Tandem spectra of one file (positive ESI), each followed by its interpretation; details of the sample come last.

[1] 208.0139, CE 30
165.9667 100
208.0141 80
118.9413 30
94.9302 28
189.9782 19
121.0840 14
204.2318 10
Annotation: Likely inorganic or metal-containing ion. Confidence 0.80. It comes off at 0.3 min.

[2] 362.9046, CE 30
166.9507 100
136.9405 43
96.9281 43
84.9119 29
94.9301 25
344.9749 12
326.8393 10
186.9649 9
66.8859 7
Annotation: Likely inorganic or metal-containing ion. Confidence 0.80. It comes off at 0.3 min.

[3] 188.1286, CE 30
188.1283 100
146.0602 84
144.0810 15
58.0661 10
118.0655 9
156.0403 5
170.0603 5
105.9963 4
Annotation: Tentative composition C9H18NO3+. The call may need more than this one scan. It comes off at 0.3 min.

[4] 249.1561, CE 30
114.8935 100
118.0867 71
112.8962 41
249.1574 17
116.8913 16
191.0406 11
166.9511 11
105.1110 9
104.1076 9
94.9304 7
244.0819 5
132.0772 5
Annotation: Unassigned. The spectrum may be mixed. It comes off at 0.2 min.

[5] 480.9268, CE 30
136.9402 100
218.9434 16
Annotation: Likely inorganic or metal-containing ion. Confidence 0.80. It comes off at 0.3 min.

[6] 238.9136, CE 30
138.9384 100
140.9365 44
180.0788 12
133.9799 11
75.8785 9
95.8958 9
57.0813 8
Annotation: Likely inorganic or metal-containing ion. Confidence 0.65. It comes off at 0.3 min.

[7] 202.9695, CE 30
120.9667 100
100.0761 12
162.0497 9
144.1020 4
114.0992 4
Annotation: Reads as salt cluster ion (C4H6O4Na2K+). Confidence 0.96. It comes off at 0.3 min.

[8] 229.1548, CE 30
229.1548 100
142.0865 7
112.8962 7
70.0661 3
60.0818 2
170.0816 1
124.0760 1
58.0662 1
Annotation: [M]+ of C11H21N2O3; best candidate, uncertain: Tmap, CC(C(=O)N1CCCC1C(=O)[O-])[N+](C)(C)C. Likely class: Carboxylic acids and derivatives. Confidence 0.67. It comes off at 0.2 min.
Annotated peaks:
  229.1548 C11H21N2O3+ (precursor)
  170.0816 C8H12NO3+ (C3H9N lost)
  142.0865 C7H12NO2+ (C4H9NO lost)
  124.0760 C7H10NO+
  70.0661 C4H8N+
  60.0818 C3H10N+
  58.0662 C3H8N+
Ranked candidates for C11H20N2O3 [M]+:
  Tmap, CC(C(=O)N1CCCC1C(=O)[O-])[N+](C)(C)C 0.67
  not listed 0.33

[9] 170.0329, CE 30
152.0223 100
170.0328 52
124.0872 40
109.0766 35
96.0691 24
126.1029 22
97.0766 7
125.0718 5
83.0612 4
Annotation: Tentative composition C4H9KN3O2+. Another ion of the same compound would help confirm this. It comes off at 0.2 min.

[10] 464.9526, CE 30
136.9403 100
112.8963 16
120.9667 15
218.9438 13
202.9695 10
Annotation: Likely inorganic or metal-containing ion. Confidence 0.80. It comes off at 0.3 min.

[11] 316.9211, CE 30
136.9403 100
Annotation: Likely inorganic or metal-containing ion. This scan alone may not settle the call. Confidence 0.76. It comes off at 0.3 min.

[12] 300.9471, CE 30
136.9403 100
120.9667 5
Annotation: Reads as salt cluster ion (C6H9O6Na2K2+). Confidence 0.97. It comes off at 0.3 min.

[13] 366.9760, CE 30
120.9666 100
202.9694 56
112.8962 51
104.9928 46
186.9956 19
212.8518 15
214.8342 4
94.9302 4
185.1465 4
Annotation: Reads as salt cluster ion (C6H12O10PNa4+). Confidence 0.93. It comes off at 0.3 min.

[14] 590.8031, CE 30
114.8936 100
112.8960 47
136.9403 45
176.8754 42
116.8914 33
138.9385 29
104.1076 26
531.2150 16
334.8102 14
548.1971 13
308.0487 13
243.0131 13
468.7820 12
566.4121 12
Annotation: Likely inorganic or metal-containing ion. Confidence 0.65. It comes off at 0.3 min.

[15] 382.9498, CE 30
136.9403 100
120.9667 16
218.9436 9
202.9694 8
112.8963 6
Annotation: Likely inorganic or metal-containing ion. Confidence 0.80. It comes off at 0.3 min.

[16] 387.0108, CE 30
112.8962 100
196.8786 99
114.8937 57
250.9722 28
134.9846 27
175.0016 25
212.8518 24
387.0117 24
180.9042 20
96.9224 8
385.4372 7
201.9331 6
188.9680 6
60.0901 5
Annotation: Likely inorganic or metal-containing ion. Confidence 0.80. It comes off at 0.2 min.

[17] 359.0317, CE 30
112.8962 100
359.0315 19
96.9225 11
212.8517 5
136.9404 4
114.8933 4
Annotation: Likely inorganic or metal-containing ion. Confidence 0.80. The spectrum may be mixed. It comes off at 0.2 min.

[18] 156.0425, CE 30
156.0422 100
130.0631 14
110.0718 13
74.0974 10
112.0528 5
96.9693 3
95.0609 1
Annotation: Neutral losses: CO2 to 112.0528, C3H9N to 96.9693. It comes off at 0.3 min.

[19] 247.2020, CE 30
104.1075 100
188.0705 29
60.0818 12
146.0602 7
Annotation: Candidate ion formulas, none certain: C12H27N2O3+ (46% of fragment height). It comes off at 0.3 min.

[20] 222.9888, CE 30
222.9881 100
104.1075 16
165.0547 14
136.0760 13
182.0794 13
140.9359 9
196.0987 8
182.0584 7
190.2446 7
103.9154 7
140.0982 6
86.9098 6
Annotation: Likely inorganic or metal-containing ion. This scan alone may not settle the call. Confidence 0.78. It comes off at 0.3 min.

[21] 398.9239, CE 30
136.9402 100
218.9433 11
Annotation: Likely inorganic or metal-containing ion. Confidence 0.80. It comes off at 0.3 min.

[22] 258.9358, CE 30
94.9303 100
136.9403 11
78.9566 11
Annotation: Reads as salt cluster ion (C4H7O5Na2K2+). Confidence 0.97. It comes off at 0.3 min.

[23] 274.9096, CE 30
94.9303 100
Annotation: Likely inorganic or metal-containing ion. Confidence 0.80. It comes off at 0.3 min.

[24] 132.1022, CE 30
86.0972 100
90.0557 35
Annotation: [M+H]+ of C6H13NO2; a weak lead is Leucine, CC(C)CC(N)C(=O)O or something close to it. Likely class: Carboxylic acids and derivatives. Confidence 0.55. It comes off at 0.3 min.
Annotated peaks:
  90.0557 C3H8NO2+ (C3H6 lost)
  86.0972 C5H12N+ (CH2O2 lost)
Ranked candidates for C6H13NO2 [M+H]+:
  Leucine, CC(C)CC(N)C(=O)O 0.55
  Isoleucine, CCC(C)C(N)C(=O)O 0.06
  not listed 0.39

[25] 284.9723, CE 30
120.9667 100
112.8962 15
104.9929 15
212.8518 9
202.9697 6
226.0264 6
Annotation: Likely inorganic or metal-containing ion. Confidence 0.80. It comes off at 0.3 min.

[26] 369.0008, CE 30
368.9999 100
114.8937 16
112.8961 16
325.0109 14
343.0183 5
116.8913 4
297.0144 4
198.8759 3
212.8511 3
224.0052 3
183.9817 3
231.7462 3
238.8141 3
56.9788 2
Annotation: Likely inorganic or metal-containing ion. Confidence 0.65. It comes off at 0.2 min.

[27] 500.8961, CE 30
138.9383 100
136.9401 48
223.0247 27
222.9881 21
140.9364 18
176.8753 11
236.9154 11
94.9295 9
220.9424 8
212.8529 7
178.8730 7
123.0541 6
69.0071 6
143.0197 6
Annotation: Likely inorganic or metal-containing ion. Confidence 0.65. It comes off at 0.3 min.

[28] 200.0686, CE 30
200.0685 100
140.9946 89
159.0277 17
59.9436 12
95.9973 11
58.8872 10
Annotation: Tentative composition C7H15KNO3+. Another ion of the same compound would help confirm this. It comes off at 0.3 min.

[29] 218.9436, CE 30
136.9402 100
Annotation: Reads as salt cluster ion (C2H6O6PNaK+). Confidence 0.97. It comes off at 0.3 min.

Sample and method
Organism: Homo sapiens
Mass spectrometer: Thermo Q Exactive Orbitrap
Extract: methanol
Clinical group: healthy control
Material: whole blood
Method: reversed-phase C18, positive mode
Sample: sample source: Whole blood; disease state: Healthy control
Study: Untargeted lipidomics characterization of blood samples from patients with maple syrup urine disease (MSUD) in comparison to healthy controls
